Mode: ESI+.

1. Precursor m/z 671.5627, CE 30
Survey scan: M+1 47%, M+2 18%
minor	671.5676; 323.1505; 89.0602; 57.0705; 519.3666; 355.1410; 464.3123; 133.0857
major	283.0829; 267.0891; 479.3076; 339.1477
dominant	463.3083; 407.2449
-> Tentative composition C40H79O5S+. The call may need more than this one scan. Much of the strong signal is not assigned to this ion. Elutes at 18.1 min.

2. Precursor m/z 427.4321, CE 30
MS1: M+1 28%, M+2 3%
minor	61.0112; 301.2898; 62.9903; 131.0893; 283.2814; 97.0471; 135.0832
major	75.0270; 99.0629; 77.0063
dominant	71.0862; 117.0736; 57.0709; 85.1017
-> Low-mass fragments fit 85.1017 C6H13+, 71.0862 C5H11+. Elutes at 18.2 min.

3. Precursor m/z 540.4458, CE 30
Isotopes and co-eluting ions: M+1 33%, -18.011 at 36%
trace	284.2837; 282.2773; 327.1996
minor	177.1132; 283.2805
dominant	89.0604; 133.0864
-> Ion C28H62NO8+, likely [M+NH4]+ of C28H58O8; structure open. Likely class: Organooxygen compounds. A better scan would help confirm this. Confidence 0.87. Elutes at 18.1 min.
Structure candidates for C28H58O8 [M+NH4]+, most likely first: CCCCCCCCCCCCCCOCCOCCOCCOCCOCCOCCOCCO 0.31 | CCCCCCCCCCCCC(C)OCCOCCOCCOCCOCCOCCOCCO (in silico) 0.07 | other 0.62

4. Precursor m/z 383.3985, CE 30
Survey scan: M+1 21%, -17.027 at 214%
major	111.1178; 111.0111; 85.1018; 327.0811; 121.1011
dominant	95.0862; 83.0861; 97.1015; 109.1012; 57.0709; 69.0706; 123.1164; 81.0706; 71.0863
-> A weak lead: FA 24:1 amide, C24H47NO, [M+NH4]+. Another ion of the same compound would help confirm this. Confidence 0.56. Elutes at 18.1 min.

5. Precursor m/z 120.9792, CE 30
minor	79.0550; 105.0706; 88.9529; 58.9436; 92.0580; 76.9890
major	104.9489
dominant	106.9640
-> Reads as inorganic or metal-containing ion. Confidence 0.80. Elutes at 18.2 min.

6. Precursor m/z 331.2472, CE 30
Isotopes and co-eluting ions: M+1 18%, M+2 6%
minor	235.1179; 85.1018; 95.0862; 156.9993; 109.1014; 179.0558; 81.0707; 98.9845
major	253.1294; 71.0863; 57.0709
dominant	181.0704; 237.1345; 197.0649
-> Tentative composition C18H35O5+. The call may need more than this one scan. Much of the strong signal is not assigned to this ion. Elutes at 18.2 min.

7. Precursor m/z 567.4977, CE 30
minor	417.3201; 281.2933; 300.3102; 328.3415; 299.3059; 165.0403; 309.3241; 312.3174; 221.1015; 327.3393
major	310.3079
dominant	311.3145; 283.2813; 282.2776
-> No annotation. Elutes at 18.2 min.

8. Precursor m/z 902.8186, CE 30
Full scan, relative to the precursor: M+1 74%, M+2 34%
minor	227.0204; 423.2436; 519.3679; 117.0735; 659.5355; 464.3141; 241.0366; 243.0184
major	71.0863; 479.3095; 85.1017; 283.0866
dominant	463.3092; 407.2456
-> Low-mass fragments fit 85.1017 C6H13+, 71.0863 C5H11+. Elutes at 18.1 min.

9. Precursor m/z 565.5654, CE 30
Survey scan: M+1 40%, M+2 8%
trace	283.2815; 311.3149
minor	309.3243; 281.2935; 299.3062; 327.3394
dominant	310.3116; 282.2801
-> Likely N-[2-(hexadecanoylamino)ethyl]octadecanamide, CCCCCCCCCCCCCCCCCC(=O)NCCNC(=O)CCCCCCCCCCCCCCC or a close isomer (C36H72N2O2, [M+H]+). Likely class: Fatty Acyls. Confidence 0.73. Elutes at 18.1 min.
Structure candidates for C36H72N2O2 [M+H]+, most likely first: N-[2-(hexadecanoylamino)ethyl]octadecanamide, CCCCCCCCCCCCCCCCCC(=O)NCCNC(=O)CCCCCCCCCCCCCCC 0.73 | other 0.27

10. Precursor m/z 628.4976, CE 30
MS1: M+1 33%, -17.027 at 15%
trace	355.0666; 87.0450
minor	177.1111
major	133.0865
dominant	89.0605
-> [M+NH4]+ of C32H66O10; a weak lead is CCCCCCCCCCCCCCOCCOCCOCCOCCOCCOCCOCCOCCOCCO or something close to it. Likely class: Organooxygen compounds. Confidence 0.64. Elutes at 18.2 min.
Structure candidates for C32H66O10 [M+NH4]+, most likely first: CCCCCCCCCCCCCCOCCOCCOCCOCCOCCOCCOCCOCCOCCO 0.64 | other 0.36

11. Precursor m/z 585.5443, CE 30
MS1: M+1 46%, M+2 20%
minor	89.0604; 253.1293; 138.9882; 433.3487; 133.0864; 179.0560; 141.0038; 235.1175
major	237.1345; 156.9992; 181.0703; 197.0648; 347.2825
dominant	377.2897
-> Low-mass fragments fit 133.0864 C6H13O3+, 89.0604 C4H9O2+. Elutes at 18.1 min.

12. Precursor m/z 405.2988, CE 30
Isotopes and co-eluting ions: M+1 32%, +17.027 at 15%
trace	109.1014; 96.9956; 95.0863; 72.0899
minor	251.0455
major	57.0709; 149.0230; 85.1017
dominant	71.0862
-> [M+H]+ of C25H40O4; a weak lead is 2-O-(6-methylheptyl) 1-O-nonyl benzene-1,2-dicarboxylate, CCCCCCCCCOC(=O)c1ccccc1C(=O)OCCCCCC(C)C or something close to it. Likely class: Benzene and substituted derivatives. Confidence 0.51. Elutes at 18.1 min.

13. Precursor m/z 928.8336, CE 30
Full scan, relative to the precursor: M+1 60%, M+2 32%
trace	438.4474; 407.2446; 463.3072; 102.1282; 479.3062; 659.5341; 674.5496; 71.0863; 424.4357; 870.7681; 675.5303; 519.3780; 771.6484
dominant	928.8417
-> Low-mass fragments fit 102.1282 C6H16N+, 71.0863 C5H11+. Elutes at 18.1 min.

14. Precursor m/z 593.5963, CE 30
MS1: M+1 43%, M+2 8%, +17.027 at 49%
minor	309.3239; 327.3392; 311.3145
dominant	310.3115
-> Likely CCCCCCCCCCCCCCCCCC(=O)NCCNC(=O)CCCCCCCCCCCCCCCCC or a close isomer (C38H76N2O2, [M+H]+). Likely class: Fatty Acyls. Confidence 0.75. Elutes at 18.2 min.
Structure candidates for C38H76N2O2 [M+H]+, most likely first: CCCCCCCCCCCCCCCCCC(=O)NCCNC(=O)CCCCCCCCCCCCCCCCC 0.75 | other 0.25

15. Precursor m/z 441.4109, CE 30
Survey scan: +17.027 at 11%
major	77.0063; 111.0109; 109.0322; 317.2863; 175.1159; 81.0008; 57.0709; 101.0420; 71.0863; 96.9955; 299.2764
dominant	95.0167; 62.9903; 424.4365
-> Low-mass fragments fit 71.0863 C5H11+. Elutes at 18.1 min.

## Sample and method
Species: Homo sapiens
Acquired on: Agilent 6545 QTOF
Material: breast cancer cells
Extract: 80% methanol
Genotype: control (empty vector)
Strain: MDA-MB-231
Run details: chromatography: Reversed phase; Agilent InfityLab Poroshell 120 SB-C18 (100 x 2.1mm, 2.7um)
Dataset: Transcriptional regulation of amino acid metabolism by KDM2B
